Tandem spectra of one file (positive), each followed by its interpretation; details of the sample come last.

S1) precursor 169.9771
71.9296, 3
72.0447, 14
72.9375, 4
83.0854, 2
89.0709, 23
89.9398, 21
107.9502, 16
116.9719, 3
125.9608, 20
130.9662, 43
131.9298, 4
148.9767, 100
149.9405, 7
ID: Reads as inorganic or metal-containing ion. Retention 0.1 min.

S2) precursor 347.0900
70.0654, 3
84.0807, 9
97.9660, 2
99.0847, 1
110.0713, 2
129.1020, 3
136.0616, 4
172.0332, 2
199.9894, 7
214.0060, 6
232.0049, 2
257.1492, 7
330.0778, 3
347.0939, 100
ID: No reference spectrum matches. No confident formula. Low-mass fragments fit 136.0616 C5H6N5+, 129.1020 C6H13N2O+, 110.0713 C5H8N3+, 84.0807 C5H10N+, 70.0654 C4H8N+. Often a marker: 136.0616 (protonated adenine), 110.0713 (histidine immonium), 84.0807 (lysine or pipecolate immonium); isomers are possible. Retention 0.3 min.

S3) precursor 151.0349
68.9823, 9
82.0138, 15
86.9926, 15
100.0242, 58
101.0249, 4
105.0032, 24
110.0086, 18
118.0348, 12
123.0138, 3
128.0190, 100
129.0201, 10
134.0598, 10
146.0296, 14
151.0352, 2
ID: Probably not a sample metabolite as such: magnesium adduct ion, MgC5H7N2O2+. Retention 0.2 min.

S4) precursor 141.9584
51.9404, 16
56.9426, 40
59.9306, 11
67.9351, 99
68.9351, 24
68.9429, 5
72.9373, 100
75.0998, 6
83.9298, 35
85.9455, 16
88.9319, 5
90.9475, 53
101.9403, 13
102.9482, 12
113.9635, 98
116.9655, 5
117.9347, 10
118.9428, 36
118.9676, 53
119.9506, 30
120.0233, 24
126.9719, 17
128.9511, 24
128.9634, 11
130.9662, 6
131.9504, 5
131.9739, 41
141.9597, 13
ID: Reads as inorganic or metal-containing ion. Retention 0.0 min.

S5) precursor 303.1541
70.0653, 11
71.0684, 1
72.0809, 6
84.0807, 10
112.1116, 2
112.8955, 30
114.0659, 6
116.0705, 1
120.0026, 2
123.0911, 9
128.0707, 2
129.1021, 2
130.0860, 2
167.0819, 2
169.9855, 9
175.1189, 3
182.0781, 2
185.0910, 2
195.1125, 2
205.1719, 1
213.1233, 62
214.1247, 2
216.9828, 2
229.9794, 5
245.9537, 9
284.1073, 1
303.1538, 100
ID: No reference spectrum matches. No confident formula. Neutral losses: C6H12O6 to 123.0911. Low-mass fragments fit 123.0911 C7H11N2+, 114.0659 C4H8N3O+, 84.0807 C5H10N+, 72.0809 C4H10N+, 70.0653 C4H8N+. Often a marker: 84.0807 (lysine or pipecolate immonium), 70.0653 (proline immonium); isomers are possible. Retention 0.3 min.

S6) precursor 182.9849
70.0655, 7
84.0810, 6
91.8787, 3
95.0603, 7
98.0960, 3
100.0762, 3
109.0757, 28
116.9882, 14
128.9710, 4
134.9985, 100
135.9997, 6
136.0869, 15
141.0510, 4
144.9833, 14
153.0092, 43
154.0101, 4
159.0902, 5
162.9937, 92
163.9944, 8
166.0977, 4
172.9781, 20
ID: Reads as inorganic or metal-containing ion. A better scan would help confirm this. Retention 0.2 min.

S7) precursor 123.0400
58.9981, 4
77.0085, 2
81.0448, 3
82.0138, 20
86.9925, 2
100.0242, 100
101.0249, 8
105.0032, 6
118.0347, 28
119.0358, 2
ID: Probably not a sample metabolite as such: magnesium adduct ion, MgC4H7N2O+. Retention 0.2 min.

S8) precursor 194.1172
58.0655, 19 = C3H8N+
71.9519, 2
107.0490, 2
111.9680, 2
135.0438, 65 = C8H7O2+ loss of C3H9N
136.0475, 2
194.1172, 100 = precursor
ID: [M]+ of C11H16NO2; best candidate, uncertain: (4-carboxyphenyl)methyl-trimethylazanium, C[N+](C)(C)Cc1ccc(C(=O)O)cc1. Retention 0.1 min.
Candidates for C11H16NO2 [M]+, with the chance of each: 0.58 (4-carboxyphenyl)methyl-trimethylazanium, C[N+](C)(C)Cc1ccc(C(=O)O)cc1; 0.06 (3-carboxyphenyl)methyl-trimethylazanium, C[N+](C)(C)Cc1cccc(C(=O)O)c1; 0.36 something else

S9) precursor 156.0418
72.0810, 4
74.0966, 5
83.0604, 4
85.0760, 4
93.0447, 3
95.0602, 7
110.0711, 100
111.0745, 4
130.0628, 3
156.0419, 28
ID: Reads as inorganic or metal-containing ion. A better scan would help confirm this. Retention 0.2 min.

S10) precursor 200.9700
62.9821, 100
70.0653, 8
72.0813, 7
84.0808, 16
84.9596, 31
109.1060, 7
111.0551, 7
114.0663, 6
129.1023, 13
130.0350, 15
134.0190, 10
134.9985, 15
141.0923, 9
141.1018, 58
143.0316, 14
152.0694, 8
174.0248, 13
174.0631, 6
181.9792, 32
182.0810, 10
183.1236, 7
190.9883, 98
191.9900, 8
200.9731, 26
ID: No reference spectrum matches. No confident formula. Retention 0.2 min.

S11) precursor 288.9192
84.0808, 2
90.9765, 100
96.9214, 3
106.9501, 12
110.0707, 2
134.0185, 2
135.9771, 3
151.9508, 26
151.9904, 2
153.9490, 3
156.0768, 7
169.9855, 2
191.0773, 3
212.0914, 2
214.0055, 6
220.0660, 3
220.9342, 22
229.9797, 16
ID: Reads as inorganic or metal-containing ion. Retention 0.2 min.

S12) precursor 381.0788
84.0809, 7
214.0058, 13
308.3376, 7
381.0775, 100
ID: Reads as inorganic or metal-containing ion. A better scan would help confirm this. Retention 0.3 min.

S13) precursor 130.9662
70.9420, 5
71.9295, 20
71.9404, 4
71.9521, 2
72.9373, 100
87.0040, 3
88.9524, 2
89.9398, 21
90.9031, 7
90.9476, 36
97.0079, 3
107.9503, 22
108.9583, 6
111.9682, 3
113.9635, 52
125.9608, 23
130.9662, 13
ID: Reads as inorganic or metal-containing ion. Retention 0.0 min.

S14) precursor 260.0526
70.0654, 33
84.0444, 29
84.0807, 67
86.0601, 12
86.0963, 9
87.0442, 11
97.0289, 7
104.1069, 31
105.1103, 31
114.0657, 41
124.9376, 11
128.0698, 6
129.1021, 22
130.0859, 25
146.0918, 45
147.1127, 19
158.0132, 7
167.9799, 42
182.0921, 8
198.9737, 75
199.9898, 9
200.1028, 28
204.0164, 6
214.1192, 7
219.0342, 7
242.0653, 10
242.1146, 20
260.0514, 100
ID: Tentative composition C11H11NNaO5+. This ion alone may not settle the call. Retention 0.3 min.

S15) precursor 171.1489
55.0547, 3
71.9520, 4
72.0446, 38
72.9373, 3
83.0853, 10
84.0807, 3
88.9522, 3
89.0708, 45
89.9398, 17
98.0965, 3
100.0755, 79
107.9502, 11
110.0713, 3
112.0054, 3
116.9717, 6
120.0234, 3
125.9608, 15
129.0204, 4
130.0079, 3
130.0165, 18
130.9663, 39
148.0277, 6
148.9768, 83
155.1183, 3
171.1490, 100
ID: Tentative composition C9H19N2O+. Retention 0.2 min.

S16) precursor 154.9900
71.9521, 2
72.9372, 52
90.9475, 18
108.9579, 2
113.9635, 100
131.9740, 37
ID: Reads as inorganic or metal-containing ion. Retention 0.1 min.

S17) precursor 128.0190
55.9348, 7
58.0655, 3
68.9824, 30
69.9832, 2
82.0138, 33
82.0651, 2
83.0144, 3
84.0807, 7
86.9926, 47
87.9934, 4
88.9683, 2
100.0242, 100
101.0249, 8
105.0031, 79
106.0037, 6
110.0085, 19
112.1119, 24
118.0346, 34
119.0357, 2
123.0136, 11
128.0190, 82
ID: Probably not a sample metabolite as such: magnesium adduct ion, MgC3H6NO3+. Retention 0.2 min.

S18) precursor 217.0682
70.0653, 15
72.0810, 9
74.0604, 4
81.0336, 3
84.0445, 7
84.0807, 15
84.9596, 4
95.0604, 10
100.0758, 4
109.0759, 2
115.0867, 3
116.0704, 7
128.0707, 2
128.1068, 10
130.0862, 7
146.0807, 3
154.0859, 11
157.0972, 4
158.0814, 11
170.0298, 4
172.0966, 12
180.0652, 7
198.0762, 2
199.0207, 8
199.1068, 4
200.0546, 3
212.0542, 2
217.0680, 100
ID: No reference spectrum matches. No confident formula. Low-mass fragments fit 109.0759 C6H9N2+, 95.0604 C5H7N2+, 84.0445 C4H6NO+, 81.0336 C5H5O+, 74.0604 C3H8NO+, 70.0653 C4H8N+. Often a marker: 84.0445 (glutamate or glutamine fragment), 70.0653 (proline immonium); isomers are possible. Retention 0.3 min.

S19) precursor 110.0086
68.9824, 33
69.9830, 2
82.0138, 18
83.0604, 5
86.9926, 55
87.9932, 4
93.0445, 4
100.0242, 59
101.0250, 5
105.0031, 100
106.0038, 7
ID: Probably not a sample metabolite as such: magnesium adduct ion, MgC3H4NO2+. Retention 0.2 min.

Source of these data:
Species: Rattus
Acquired on: Q Exactive
Preparation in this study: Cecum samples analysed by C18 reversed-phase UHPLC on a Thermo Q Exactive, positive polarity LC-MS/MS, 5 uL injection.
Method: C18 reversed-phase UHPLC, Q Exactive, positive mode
Material: cecum
Title: SEED - Rat Cecum
Accession: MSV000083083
